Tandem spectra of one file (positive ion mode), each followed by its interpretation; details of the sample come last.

{"id": "F1", "selectedIonMz": 146.0596, "charge": "1+", "msms": [[62.9292,3],[86.0964,13],[87.0441,2],[91.0539,3],[103.9557,2],[104.0393,3],[113.0710,4],[113.9636,3],[118.0650,100,"C8H8N+ (loss of CO)"],[121.9661,18],[122.0192,20],[123.0230,1],[123.9644,7],[126.0966,3],[146.0600,58,"C9H8NO+ (precursor)"]]}
Interpretation: Ion formula C9H8NO+; adduct and structure open. A better scan would help confirm this. Confidence 0.97. It comes off at 160 s.

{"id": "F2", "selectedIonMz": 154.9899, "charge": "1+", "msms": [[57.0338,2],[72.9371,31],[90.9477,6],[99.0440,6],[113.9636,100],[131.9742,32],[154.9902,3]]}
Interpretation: Reads as inorganic or metal-containing ion. Confidence 0.80. It comes off at 170 s.

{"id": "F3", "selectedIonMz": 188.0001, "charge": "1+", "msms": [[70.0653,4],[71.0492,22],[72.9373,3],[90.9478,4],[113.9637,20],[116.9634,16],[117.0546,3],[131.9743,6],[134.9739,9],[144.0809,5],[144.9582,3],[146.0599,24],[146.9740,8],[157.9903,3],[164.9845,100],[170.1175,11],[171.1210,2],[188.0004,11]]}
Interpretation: Reads as inorganic or metal-containing ion. Confidence 0.80. It comes off at 164 s.

{"id": "F4", "selectedIonMz": 198.1232, "charge": "1+", "msms": [[57.0450,2,"C2H5N2+ (loss of C7H11NO2)"],[58.0654,7,"C3H8N+ (loss of C6H8N2O2)"],[74.0712,27],[97.0648,5,"C6H9O+ (loss of C3H7N3O)"],[112.0504,11,"C4H6N3O+ (loss of C5H10O)"],[113.9638,3],[114.0662,2,"C4H8N3O+ (loss of C5H8O)"],[115.9640,5],[125.0025,4],[125.0596,5,"C7H9O2+ (loss of C2H7N3)"],[126.9547,2],[128.1069,29,"C7H14NO+ (loss of C2H2N2O)"],[133.0348,3],[138.0912,5,"C8H12NO+ (loss of CH4N2O)"],[156.0512,3],[158.0028,4],[180.1130,9,"C9H14N3O+ (loss of H2O)"],[198.1236,100,"C9H16N3O2+ (precursor)"]]}
Interpretation: Best ion formula, uncertain: C9H16N3O2+. Confidence 0.69. It comes off at 156 s.

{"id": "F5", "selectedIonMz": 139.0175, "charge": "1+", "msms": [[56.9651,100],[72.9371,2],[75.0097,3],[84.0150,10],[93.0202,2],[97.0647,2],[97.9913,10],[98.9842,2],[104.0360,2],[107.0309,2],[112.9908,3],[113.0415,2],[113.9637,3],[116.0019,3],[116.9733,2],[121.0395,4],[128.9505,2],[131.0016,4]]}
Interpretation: Likely calcium adduct ion: CaC4H7N2O+. Confidence 0.92. It comes off at 161 s.

{"id": "F6", "selectedIonMz": 384.0340, "charge": "1+", "msms": [[70.0652,13,"C4H8N+"],[84.0444,27,"C4H6NO+"],[105.9780,17],[120.0805,7,"C8H10N+"],[122.0270,11,"C3H8NO2S+"],[130.0499,31,"C5H8NO3+"],[153.9990,13,"C3H8NO2S2+"],[174.0219,80,"C6H8NO3S+"],[183.1135,7,"C9H15N2O2+"],[199.0709,7,"C8H11N2O4+ (loss of C3H7NO2S3)"],[203.9781,21,"C6H6NO3S2+ (loss of C5H12N2O3S)"],[209.9709,7],[226.9973,11,"C5H11N2O2S3+ (loss of C6H7NO4)"],[231.0433,30,"C8H11N2O4S+ (loss of C3H7NO2S2)"],[237.9658,100,"C6H8NO3S3+ (loss of C5H10N2O3)"],[254.9923,39,"C6H11N2O3S3+ (loss of C5H7NO3)"],[321.0031,16,"C10H13N2O4S3+ (loss of CH5NO2)"],[367.0083,8,"C11H15N2O6S3+ (loss of NH3)"]]}
Interpretation: Best ion formula, uncertain: C11H18N3O6S3+. Confidence 0.69. It comes off at 167 s.
Candidates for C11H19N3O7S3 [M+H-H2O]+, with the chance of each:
  9% NC(CCC(=O)NC(CSSSCC(N)C(=O)O)C(=O)O)C(=O)O (in silico)
  8% NC(CSSSCC(N)C(=O)NC(CCC(=O)O)C(=O)O)C(=O)O (in silico)
  83% something else

{"id": "F7", "selectedIonMz": 115.0862, "charge": "1+", "msms": [[56.0498,3,"C3H6N+ (loss of C2H5NO)"],[58.0654,21,"C3H8N+ (loss of C2H3NO)"],[71.0292,1],[87.0916,14,"C4H11N2+ (loss of CO)"],[115.0865,100,"C5H11N2O+ (precursor)"]]}
Interpretation: [M+H]+ of C5H10N2O; best candidate, uncertain: 1,3-Dimethyl-2-imidazolidinone, CN1CCN(C)C1=O. Confidence 0.68. It comes off at 154 s.
Candidates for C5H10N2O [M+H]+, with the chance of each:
  68% 1,3-Dimethyl-2-imidazolidinone, CN1CCN(C)C1=O
  7% 1-methylpiperazin-2-one, CN1CCNCC1=O
  25% something else

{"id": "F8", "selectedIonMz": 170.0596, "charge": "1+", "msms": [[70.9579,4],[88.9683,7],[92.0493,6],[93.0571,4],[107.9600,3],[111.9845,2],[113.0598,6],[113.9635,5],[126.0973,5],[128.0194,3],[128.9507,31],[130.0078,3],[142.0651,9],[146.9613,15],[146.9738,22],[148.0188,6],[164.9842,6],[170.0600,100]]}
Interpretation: Ion formula C11H8NO+; adduct and structure open. A better scan would help confirm this. It comes off at 160 s.

{"id": "F9", "selectedIonMz": 326.0366, "charge": "1+", "msms": [[70.0653,3],[86.0967,3],[125.1050,4],[225.1209,10],[232.0284,15,"C9H6N5OS+ (loss of C2H6O2S)"],[233.0363,39,"C9H7N5OS+•"],[234.0440,6,"C9H8N5OS+ (loss of C2H4O2S)"],[246.0443,12,"C10H8N5OS+ (loss of CH4O2S)"],[260.0235,27,"C10H6N5O2S+ (loss of CH6OS)"],[261.0312,57,"C10H7N5O2S+•"],[262.0395,3],[265.0067,3],[279.0239,14,"C10H9N5OS2+•"],[279.9963,3],[280.0318,9,"C10H10N5OS2+ (loss of CH2O2)"],[295.0187,17,"C10H9N5O2S2+•"],[308.0266,100,"C11H10N5O2S2+ (loss of H2O)"],[326.0371,69,"C11H12N5O3S2+ (precursor)"]]}
Interpretation: Likely Urothion, CSc1c(C(O)CO)sc2nc3nc(N)[nH]c(=O)c3nc12 (C11H11N5O3S2, [M+H]+). Class: Pteridines and derivatives. Confidence 0.77. It comes off at 157 s.
Candidates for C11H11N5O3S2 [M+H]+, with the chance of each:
  77% Urothion, CSc1c(C(O)CO)sc2nc3nc(N)[nH]c(=O)c3nc12
  23% something else

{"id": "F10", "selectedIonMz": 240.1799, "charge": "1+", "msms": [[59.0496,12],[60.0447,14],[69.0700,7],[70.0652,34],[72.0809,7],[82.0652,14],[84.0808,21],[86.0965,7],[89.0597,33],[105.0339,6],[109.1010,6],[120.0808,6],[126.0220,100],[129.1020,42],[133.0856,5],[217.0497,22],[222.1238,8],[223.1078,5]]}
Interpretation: Ion formula C10H26NO5+; adduct and structure open. A better scan would help confirm this. Some main peaks are unassigned, so the spectrum may be mixed. It comes off at 152 s.

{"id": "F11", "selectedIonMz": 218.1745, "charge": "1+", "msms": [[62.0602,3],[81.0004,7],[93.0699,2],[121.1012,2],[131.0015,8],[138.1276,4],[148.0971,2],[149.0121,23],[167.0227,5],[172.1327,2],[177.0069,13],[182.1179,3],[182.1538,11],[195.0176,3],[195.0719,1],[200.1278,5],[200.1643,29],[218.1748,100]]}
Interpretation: [M+H]+ of C11H23NO3; best candidate, uncertain: 9-(2-hydroxyethylamino)nonanoic acid, O=C(O)CCCCCCCCNCCO. It comes off at 173 s.

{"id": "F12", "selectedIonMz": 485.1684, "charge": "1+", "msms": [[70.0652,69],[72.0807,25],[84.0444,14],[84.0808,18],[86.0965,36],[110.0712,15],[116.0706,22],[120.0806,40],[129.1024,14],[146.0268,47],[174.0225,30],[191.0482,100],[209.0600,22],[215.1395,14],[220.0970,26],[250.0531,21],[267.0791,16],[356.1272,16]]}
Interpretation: Losses from the precursor: C5H7NO3 to 356.1272. Fragments with one fitting formula: 129.1024 C6H13N2O+, 120.0806 C8H10N+, 116.0706 C5H10NO2+, 110.0712 C5H8N3+, 86.0965 C5H12N+, 84.0808 C5H10N+, 84.0444 C4H6NO+, 72.0807 C4H10N+, 70.0652 C4H8N+. Possible markers: 120.0806 (phenylalanine immonium), 110.0712 (histidine immonium), 86.0965 (leucine or isoleucine immonium). Ranked ion formulas (unconfirmed): C20H29N4O8S+ (100% of fragment height). It comes off at 173 s.

{"id": "F13", "selectedIonMz": 342.2112, "charge": "1+", "msms": [[70.0654,9],[84.0808,7],[86.0964,11],[87.0440,24,"C4H7O2+"],[87.0552,10],[89.0597,67,"C4H9O2+"],[103.0389,100,"C4H7O3+"],[131.0703,29,"C6H11O3+"],[133.0859,42,"C6H13O3+"],[136.0756,15],[147.0652,12,"C6H11O4+ (loss of C8H21NO4)"],[163.0965,11,"C7H15O4+ (loss of C7H17NO4)"],[165.1125,6,"C7H17O4+ (loss of C7H15NO4)"],[175.0967,19,"C8H15O4+ (loss of C6H17NO4)"],[177.1121,16,"C8H17O4+ (loss of C6H15NO4)"],[180.1133,9],[251.1496,8,"C11H23O6+ (loss of C3H9NO2)"],[297.1543,8,"C12H25O8+ (loss of C2H7N)"]]}
Interpretation: [M+NH4]+ of C14H28O8; a weak lead is CCOC(=O)COCCOCCOCCOCCOCCO or something close to it. Confidence 0.51. It comes off at 168 s.
Candidates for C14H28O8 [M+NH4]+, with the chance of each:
  42% CCOC(=O)COCCOCCOCCOCCOCCO
  58% something else

{"id": "F14", "selectedIonMz": 279.1334, "charge": "1+", "msms": [[57.0704,3],[70.0652,14,"C4H8N+"],[72.0807,3],[84.0445,3],[84.0809,7,"C5H10N+ (loss of C9H9NO4)"],[86.0600,8,"C4H8NO+ (loss of C10H11NO3)"],[86.0965,9,"C5H12N+ (loss of C9H7NO4)"],[89.0596,3],[116.0706,9,"C5H10NO2+ (loss of C9H9NO2)"],[120.0807,84,"C8H10N+ (loss of C6H9NO4)"],[132.0655,100,"C5H10NO3+ (loss of C9H9NO)"],[136.0759,7,"C8H10NO+ (loss of C6H9NO3)"],[149.0234,16,"C8H5O3+ (loss of C6H14N2O)"],[163.0274,9],[181.0385,3],[233.0692,17],[251.0801,21],[279.1339,4,"C14H19N2O4+ (precursor)"]]}
Interpretation: [M+H]+ of C14H18N2O4; a weak lead is NC(Cc1ccccc1)C(=O)N1CC(O)CC1C(=O)O or something close to it. Class: Carboxylic acids and derivatives. Confidence 0.57. It comes off at 150 s.
Candidates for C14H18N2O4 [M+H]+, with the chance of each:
  57% NC(Cc1ccccc1)C(=O)N1CC(O)CC1C(=O)O
  43% something else

{"id": "F15", "selectedIonMz": 183.0648, "charge": "1+", "msms": [[72.9371,6],[81.0334,2],[90.9476,3],[105.0335,2],[109.0650,2],[113.9636,35],[118.9674,2],[123.0440,20,"C7H7O2+ (loss of C2H4O2)"],[126.0219,29],[131.9742,11],[136.0758,2],[137.0596,96,"C8H9O2+ (loss of CH2O2)"],[141.9210,3],[141.9586,13],[159.9316,2],[159.9690,8],[165.0546,100,"C9H9O3+ (loss of H2O)"],[183.0652,5,"C9H11O4+ (precursor)"]]}
Interpretation: C9H11O4+; most likely C9H10O4 as [M+H]+. No structure assigned. A better scan would help confirm this. Confidence 0.90. It comes off at 168 s.
Candidates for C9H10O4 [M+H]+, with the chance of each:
  26% 3,5-Dihydroxyphenylpropionoic acid, O=C(O)CCc1cc(O)cc(O)c1
  4% Dictyofuran A, Cc1cc2c(o1)CC(O)C(O)C2=O
  70% something else

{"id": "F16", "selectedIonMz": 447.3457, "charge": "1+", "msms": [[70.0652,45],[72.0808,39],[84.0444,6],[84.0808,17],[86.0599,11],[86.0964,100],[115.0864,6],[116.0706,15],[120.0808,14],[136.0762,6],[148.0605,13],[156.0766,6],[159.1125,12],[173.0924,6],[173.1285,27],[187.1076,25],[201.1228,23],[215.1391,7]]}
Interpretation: Fragments with one fitting formula: 173.1285 C8H17N2O2+, 173.0924 C7H13N2O3+, 159.1125 C7H15N2O2+, 156.0766 C6H10N3O2+, 148.0605 C5H10NO4+, 136.0762 C8H10NO+, 120.0808 C8H10N+, 116.0706 C5H10NO2+, 115.0864 C5H11N2O+, 86.0964 C5H12N+, 86.0599 C4H8NO+, 84.0808 C5H10N+, 84.0444 C4H6NO+, 72.0808 C4H10N+, 70.0652 C4H8N+. Possible markers: 86.0964 (leucine or isoleucine immonium), 84.0808 (lysine or pipecolate immonium), 70.0652 (proline immonium). It comes off at 165 s.

{"id": "F17", "selectedIonMz": 267.1694, "charge": "1+", "msms": [[70.0653,4,"C4H8N+ (loss of C10H15NO3)"],[72.0808,48,"C4H10N+ (loss of C10H13NO3)"],[84.0808,5,"C5H10N+ (loss of C9H13NO3)"],[86.0602,4,"C4H8NO+ (loss of C10H15NO2)"],[86.0965,7,"C5H12N+ (loss of C9H11NO3)"],[89.1072,4,"C4H13N2+ (loss of C10H10O3)"],[112.0868,2],[120.0808,2],[136.0758,4,"C8H10NO+ (loss of C6H13NO2)"],[137.0599,21,"C8H9O2+ (loss of C6H14N2O)"],[141.1023,3],[155.1174,2],[167.1154,100],[179.0705,11,"C10H11O3+ (loss of C4H12N2)"],[221.0891,2],[229.0979,2],[250.1435,99,"C14H20NO3+ (loss of NH3)"],[267.1700,26,"C14H23N2O3+ (precursor)"]]}
Interpretation: Ion formula C14H23N2O3+; adduct and structure open. Class: Phenols. Confidence 1.00. It comes off at 155 s.

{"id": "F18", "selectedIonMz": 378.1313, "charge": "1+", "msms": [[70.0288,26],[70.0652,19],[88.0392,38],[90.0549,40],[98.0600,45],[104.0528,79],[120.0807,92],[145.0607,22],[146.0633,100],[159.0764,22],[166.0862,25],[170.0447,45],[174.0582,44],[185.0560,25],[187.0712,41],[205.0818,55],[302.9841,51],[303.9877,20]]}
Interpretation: Ranked ion formulas (unconfirmed): C14H24N3O7S+ (87% of fragment height). The first would be C14H23N3O7S as [M+H]+. If C14H24N3O7S+: main product ions: 205.0818 C7H13N2O5+, 187.0712 C7H11N2O4+, 185.0560 C7H9N2O4+, 174.0582 C7H12NO2S+, 170.0447 C7H8NO4+, 166.0862 C9H12NO2+, 159.0764 C6H11N2O3+, 146.0633 C6H12NOS+, 145.0607 C5H9N2O3+, 120.0807 C8H10N+, 104.0528 C4H10NS+, 98.0600 C5H8NO+, 90.0549 C3H8NO2+, 88.0392 C3H6NO2+, 70.0652 C4H8N+, 70.0288 C3H4NO+. It comes off at 171 s.

{"id": "F19", "selectedIonMz": 165.0543, "charge": "1+", "msms": [[81.0699,1],[82.0137,2],[91.0542,1],[100.0242,9],[101.0250,2],[109.0646,1],[115.0865,2],[118.0348,3],[119.0356,1],[119.0489,1],[123.0440,15,"C7H7O2+ (loss of C2H2O)"],[123.9547,5],[136.0757,1],[137.0596,54,"C8H9O2+ (loss of CO)"],[141.9653,1],[149.0121,1],[165.0545,100,"C9H9O3+ (precursor)"]]}
Interpretation: Ion formula C9H9O3+; adduct and structure open. A better scan would help confirm this. Confidence 0.96. It comes off at 168 s.

{"id": "F20", "selectedIonMz": 324.1368, "charge": "1+", "msms": [[106.0651,100,"C7H8N+ from *C(N)c1ccccc1"],[116.0706,11,"C5H10NO2+"],[128.0527,19,"C6H10NS+ (loss of C9H12N2O3)"],[130.0686,12,"C6H12NS+ (loss of C9H10N2O3)"],[134.0599,15,"C8H8NO+ from *C(=O)C(N)c1ccccc1"],[147.0916,37,"C9H11N2+ (loss of C6H11NO3S)"],[151.0866,29,"C8H11N2O+ from *NC(=O)C(N)c1ccccc1"],[160.0427,47,"C6H10NO2S+ from *C1NC(C(=O)O)C(C)(C)S1"],[174.0583,69,"C7H12NO2S+ from *CC1NC(C(=O)O)C(C)(C)S1"],[175.0865,71,"C10H11N2O+ (loss of C5H11NO2S)"],[189.0691,51,"C7H13N2O2S+ from *NCC1NC(C(=O)O)C(C)(C)S1"],[191.0847,20,"C7H15N2O2S+ from *NCC1NC(C(=O)O)C(C)(C)S1"],[216.0842,9,"C13H14NS+ (loss of C2H8N2O3)"],[261.1056,24,"C14H17N2OS+ (loss of CH5NO2)"],[262.0898,16,"C14H16NO2S+ (loss of CH6N2O)"],[279.1158,38,"C14H19N2O2S+ (loss of CH3NO)"],[307.1107,68,"C15H19N2O3S+ (loss of NH3)"],[324.1368,26,"C15H22N3O3S+ (precursor)"]]}
Interpretation: Likely CC1(C)SC(CNC(=O)C(N)c2ccccc2)NC1C(=O)O (C15H21N3O3S, [M+H]+). Class: Carboxylic acids and derivatives. Confidence 0.71. It comes off at 163 s.
Candidates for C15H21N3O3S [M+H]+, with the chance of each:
  71% CC1(C)SC(CNC(=O)C(N)c2ccccc2)NC1C(=O)O
  29% something else

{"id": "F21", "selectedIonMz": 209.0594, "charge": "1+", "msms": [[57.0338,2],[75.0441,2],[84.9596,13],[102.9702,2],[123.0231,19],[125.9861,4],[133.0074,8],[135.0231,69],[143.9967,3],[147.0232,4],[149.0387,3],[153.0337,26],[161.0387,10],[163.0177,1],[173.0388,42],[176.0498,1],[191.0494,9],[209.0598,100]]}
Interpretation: Best ion formula, uncertain: C14H9O2+. A better scan would help confirm this. Confidence 0.51. It comes off at 169 s.

{"id": "F22", "selectedIonMz": 334.1597, "charge": "1+", "msms": [[60.0447,28,"C2H6NO+"],[70.0651,10,"C4H8N+"],[84.0808,6,"C5H10N+"],[86.0964,77,"C5H12N+"],[87.0552,7,"C3H7N2O+"],[115.0501,23,"C4H7N2O2+"],[130.0863,6,"C6H12NO2+"],[131.0815,26,"C5H11N2O2+"],[132.1019,45,"C6H14NO2+"],[157.0608,100,"C6H9N2O3+ (loss of C7H15NO4)"],[175.0715,71,"C6H11N2O4+ (loss of C7H13NO3)"],[201.1232,22,"C9H17N2O3+ (loss of C4H7NO4)"],[203.0661,44,"C7H11N2O5+ (loss of C6H13NO2)"],[212.0915,8,"C10H14NO4+ (loss of C3H10N2O3)"],[221.0925,10,"C11H13N2O3+ (loss of C2H11NO4)"],[229.1181,9,"C10H17N2O4+ (loss of C3H7NO3)"],[247.1286,25,"C10H19N2O5+ (loss of C3H5NO2)"],[270.1449,7,"C12H20N3O4+ (loss of CH2O2 + H2O)"]]}
Interpretation: [M+H]+ of C13H23N3O7; a weak lead is Ser-Asp-Leu, CC(C)CC(NC(=O)C(CC(=O)O)NC(=O)C(N)CO)C(=O)O or something close to it. Class: Polypeptides. Confidence 0.51. It comes off at 161 s.
Candidates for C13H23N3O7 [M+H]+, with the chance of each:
  23% Ser-Asp-Leu, CC(C)CC(NC(=O)C(CC(=O)O)NC(=O)C(N)CO)C(=O)O
  8% Ser-Asp-Ile, CCC(C)C(NC(=O)C(CC(=O)O)NC(=O)C(N)CO)C(=O)O
  69% something else

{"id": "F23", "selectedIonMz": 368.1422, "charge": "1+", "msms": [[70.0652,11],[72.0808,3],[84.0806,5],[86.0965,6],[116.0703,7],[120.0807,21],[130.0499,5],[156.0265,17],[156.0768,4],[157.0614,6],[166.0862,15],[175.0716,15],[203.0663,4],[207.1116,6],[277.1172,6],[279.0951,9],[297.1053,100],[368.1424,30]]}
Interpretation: Fragments with one fitting formula: 120.0807 C8H10N+, 116.0703 C5H10NO2+, 86.0965 C5H12N+, 70.0652 C4H8N+. Possible markers: 120.0807 (phenylalanine immonium). It comes off at 166 s.

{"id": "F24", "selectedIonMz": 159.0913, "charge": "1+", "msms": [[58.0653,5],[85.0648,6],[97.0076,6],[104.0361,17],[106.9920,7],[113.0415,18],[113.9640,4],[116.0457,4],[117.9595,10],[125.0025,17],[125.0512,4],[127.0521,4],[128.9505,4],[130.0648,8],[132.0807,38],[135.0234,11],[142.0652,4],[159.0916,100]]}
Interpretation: Best ion formula, uncertain: C10H11N2+. It comes off at 160 s.

{"id": "F25", "selectedIonMz": 368.1265, "charge": "1+", "msms": [[106.0650,100,"C7H8N+"],[116.0705,9,"C5H10NO2+"],[128.0527,20,"C6H10NS+"],[130.0685,11,"C6H12NS+"],[134.0600,14,"C8H8NO+"],[147.0915,35,"C9H11N2+"],[151.0865,24,"C8H11N2O+"],[160.0426,51,"C6H10NO2S+"],[174.0582,64,"C7H12NO2S+ (loss of C9H10N2O3)"],[175.0865,56,"C10H11N2O+ (loss of C6H11NO4S)"],[189.0690,46],[191.0846,14],[216.0839,9,"C13H14NS+ (loss of C3H8N2O5)"],[261.1053,21,"C14H17N2OS+ (loss of C2H5NO4)"],[262.0892,14,"C14H16NO2S+ (loss of C2H6N2O3)"],[279.1158,24,"C14H19N2O2S+ (loss of C2H3NO3)"],[307.1106,47,"C15H19N2O3S+ (loss of CH3NO2)"],[324.1373,12,"C15H22N3O3S+ (loss of CO2)"]]}
Interpretation: [M+H]+ of C16H21N3O5S; a weak lead is CC1(C)SC(C(NC(=O)C(N)c2ccccc2)C(=O)O)NC1C(=O)O or something close to it. Class: Carboxylic acids and derivatives. Confidence 0.60. It comes off at 162 s.
Candidates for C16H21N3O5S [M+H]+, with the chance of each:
  60% CC1(C)SC(C(NC(=O)C(N)c2ccccc2)C(=O)O)NC1C(=O)O
  40% something else

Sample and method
Organism or sample type: Ursus arctos
MS platform: Q Exactive
This injection: extract: 50% methanol; material: feces; method: LC-MS/MS, Q Exactive, DDA
Title: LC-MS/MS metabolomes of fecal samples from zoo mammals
